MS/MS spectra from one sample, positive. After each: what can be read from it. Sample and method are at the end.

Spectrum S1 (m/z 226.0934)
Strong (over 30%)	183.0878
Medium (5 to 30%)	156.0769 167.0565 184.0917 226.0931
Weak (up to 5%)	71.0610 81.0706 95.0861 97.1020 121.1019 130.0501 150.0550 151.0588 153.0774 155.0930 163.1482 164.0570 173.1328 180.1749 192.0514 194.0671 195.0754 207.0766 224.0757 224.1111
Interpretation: Main product ions: 183.0878 C7H11N4O2+, 167.0565 C6H7N4O2+, 156.0769 C6H10N3O2+. C8H12N5O3+; most likely C8H11N5O3 as [M+H]+. No structure assigned. Estimated probability 0.80. Eluted at 212 s.

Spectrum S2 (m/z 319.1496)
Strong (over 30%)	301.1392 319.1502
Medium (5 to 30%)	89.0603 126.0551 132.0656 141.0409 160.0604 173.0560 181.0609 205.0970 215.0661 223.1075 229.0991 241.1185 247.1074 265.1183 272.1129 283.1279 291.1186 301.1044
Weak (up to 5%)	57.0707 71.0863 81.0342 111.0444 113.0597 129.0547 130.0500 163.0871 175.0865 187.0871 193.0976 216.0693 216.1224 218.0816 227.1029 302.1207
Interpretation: Fragments: 272.1129 C12H18NO6+, 215.0661 C8H11N2O5+, 132.0656 C5H10NO3+. Tentative composition C13H23N2O7+. Estimated probability 0.76. Eluted at 181 s.

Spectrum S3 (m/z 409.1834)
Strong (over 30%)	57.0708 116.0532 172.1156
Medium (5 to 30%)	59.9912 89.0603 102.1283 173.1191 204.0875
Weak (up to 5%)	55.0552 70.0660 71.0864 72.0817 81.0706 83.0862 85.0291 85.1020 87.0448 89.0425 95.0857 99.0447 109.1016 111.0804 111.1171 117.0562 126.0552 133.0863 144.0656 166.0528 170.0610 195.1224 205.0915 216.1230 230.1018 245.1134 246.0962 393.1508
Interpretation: Fragments with one fitting formula: 102.1283 C6H16N+, 89.0603 C4H9O2+. Eluted at 206 s.

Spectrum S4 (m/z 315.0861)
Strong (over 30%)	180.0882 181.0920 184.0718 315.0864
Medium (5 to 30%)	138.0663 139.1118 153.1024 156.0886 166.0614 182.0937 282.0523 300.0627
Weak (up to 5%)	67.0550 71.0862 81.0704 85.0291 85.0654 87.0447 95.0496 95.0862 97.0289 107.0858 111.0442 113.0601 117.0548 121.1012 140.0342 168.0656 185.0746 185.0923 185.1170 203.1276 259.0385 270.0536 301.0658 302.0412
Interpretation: Fragments with one fitting formula: 153.1024 C8H13N2O+, 138.0663 C6H8N3O+. Eluted at 208 s.

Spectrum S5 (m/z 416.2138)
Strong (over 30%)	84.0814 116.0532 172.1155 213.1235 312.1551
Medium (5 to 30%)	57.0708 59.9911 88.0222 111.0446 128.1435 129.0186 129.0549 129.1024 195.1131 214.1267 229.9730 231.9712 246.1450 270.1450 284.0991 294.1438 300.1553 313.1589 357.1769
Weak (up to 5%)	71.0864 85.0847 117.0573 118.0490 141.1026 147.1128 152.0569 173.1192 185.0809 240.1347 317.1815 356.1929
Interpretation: Fragments with one fitting formula: 129.1024 C6H13N2O+, 128.1435 C8H18N+, 84.0814 C5H10N+. Possible markers: 84.0814 (lysine or pipecolate immonium). Eluted at 214 s.

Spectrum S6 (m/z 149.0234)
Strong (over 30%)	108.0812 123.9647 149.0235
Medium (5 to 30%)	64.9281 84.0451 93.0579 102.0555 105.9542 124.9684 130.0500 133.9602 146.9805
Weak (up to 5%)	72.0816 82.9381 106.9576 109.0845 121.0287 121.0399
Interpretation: Tentative composition C8H5O3+. May be an in-source fragment. Some main peaks are unassigned, so the spectrum may be mixed. Eluted at 207 s.

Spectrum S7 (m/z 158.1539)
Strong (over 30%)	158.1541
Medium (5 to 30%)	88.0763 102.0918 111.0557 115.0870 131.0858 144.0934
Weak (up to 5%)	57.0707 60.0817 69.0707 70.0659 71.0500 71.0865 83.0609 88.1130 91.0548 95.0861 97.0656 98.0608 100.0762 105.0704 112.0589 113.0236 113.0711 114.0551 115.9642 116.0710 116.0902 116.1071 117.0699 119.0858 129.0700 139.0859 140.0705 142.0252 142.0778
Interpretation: C9H20NO+; most likely C9H19NO as [M+H]+. No structure assigned. Eluted at 211 s.

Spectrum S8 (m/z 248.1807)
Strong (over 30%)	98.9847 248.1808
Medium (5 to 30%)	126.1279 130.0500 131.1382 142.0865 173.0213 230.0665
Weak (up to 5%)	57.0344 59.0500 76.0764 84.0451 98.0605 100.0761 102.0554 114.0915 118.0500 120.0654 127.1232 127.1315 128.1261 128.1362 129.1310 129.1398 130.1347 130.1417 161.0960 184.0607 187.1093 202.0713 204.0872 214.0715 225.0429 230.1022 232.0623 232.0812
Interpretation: Fragments with one fitting formula: 130.1347 C6H16N3+, 127.1232 C7H15N2+, 126.1279 C8H16N+. Eluted at 214 s.

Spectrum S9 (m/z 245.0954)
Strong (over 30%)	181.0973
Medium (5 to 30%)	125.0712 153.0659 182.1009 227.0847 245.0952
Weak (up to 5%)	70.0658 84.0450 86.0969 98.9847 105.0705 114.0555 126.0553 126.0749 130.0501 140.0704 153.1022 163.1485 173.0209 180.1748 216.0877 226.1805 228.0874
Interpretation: Assigned ions: 181.0973 C9H13N2O2+, 125.0712 C6H9N2O+. [M+H]+ of C10H16N2O3S; a weak lead is Cyclo(L-Pro-OMet), C[S+]([O-])CCC1NC(=O)C2CCCN2C1=O or something close to it. Estimated probability 0.61. Eluted at 201 s.
Candidates for C10H16N2O3S [M+H]+, with the chance of each: Cyclo(L-Pro-OMet), C[S+]([O-])CCC1NC(=O)C2CCCN2C1=O: 61%; other: 39%

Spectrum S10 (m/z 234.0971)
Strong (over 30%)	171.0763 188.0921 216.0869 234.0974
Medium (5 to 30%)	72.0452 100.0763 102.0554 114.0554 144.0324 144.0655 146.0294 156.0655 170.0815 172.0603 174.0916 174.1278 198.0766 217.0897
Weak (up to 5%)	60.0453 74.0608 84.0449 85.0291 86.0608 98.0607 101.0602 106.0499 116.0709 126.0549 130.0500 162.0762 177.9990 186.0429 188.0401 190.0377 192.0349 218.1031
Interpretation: Assigned ions: 216.0869 C9H14NO5+, 188.0921 C8H14NO4+. C9H16NO6+; most likely C9H15NO6 as [M+H]+. No structure assigned. Estimated probability 0.83. Eluted at 190 s.

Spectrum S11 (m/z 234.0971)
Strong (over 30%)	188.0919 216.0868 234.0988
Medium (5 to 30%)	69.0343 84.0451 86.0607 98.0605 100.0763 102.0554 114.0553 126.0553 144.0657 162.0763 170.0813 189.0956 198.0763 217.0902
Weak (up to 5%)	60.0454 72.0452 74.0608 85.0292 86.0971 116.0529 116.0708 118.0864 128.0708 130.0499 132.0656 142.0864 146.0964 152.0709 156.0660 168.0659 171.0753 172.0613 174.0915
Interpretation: Main product ions: 216.0868 C9H14NO5+, 188.0919 C8H14NO4+. C9H16NO6+; most likely C9H15NO6 as [M+H]+. No structure assigned. Estimated probability 0.84. Eluted at 215 s.

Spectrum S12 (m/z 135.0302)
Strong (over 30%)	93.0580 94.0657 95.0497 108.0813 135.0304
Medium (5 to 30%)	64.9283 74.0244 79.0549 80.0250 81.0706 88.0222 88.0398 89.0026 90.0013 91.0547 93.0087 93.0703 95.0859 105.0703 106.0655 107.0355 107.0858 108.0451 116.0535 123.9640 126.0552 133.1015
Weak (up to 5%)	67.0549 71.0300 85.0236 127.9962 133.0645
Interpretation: Mass differences fit CO to 107.0355. Fragments with one fitting formula: 107.0355 C4H3N4+, 80.0250 C3H2N3+, 74.0244 C2H4NO2+. Eluted at 202 s.

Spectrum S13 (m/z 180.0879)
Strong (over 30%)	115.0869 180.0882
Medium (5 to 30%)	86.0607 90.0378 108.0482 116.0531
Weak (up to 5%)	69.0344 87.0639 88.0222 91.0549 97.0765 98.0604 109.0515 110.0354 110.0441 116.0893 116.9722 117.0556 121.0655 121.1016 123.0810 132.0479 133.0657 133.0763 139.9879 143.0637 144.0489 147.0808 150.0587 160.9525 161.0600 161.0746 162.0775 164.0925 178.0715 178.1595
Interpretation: Tentative composition C6H15N2O2S+. The selected precursor is its M+1 isotope peak. Estimated probability 0.71. Eluted at 216 s.

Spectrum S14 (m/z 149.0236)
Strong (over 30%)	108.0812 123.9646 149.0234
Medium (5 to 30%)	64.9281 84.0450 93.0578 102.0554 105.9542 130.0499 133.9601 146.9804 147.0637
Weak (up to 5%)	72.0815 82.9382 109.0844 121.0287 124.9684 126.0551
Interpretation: Tentative composition C8H5O3+. The call may need more than this one scan. Some main peaks are unassigned, so the spectrum may be mixed. Eluted at 184 s.

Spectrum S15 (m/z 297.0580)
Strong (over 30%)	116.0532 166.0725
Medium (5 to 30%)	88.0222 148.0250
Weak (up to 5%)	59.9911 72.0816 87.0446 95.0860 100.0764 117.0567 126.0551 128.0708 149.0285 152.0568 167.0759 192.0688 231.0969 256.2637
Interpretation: The ion is C13H11FN4NaS+. Some main peaks are unassigned, so the spectrum may be mixed. Eluted at 182 s.

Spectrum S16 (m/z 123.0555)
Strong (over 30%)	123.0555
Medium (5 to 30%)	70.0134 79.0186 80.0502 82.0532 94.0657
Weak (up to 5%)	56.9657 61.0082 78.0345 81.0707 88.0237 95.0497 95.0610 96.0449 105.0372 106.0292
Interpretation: Tentative composition C6H7N2O+. Estimated probability 0.53. Eluted at 182 s.
Candidates for C6H6N2O [M+H]+, with the chance of each: Isonicotinamide, NC(=O)c1ccncc1: 18%; other: 82%

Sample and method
Organism or sample type: Streptomyces nojiriensis
Mass spectrometer: Q Exactive HF
Genotype: wild type
Genome: CP071139
Strain: JCM 3382
Material: culture extract
Title: LC-MS/MS analaysis of Streptomyces nojiriensis JCM 3382 for secondary metabolite screening
Keywords: Streptomyces nojiriensis JCM 3382, antibiotics, nojirimycin, biosynthetic gene cluster, secondary metabolism, comparative genomics
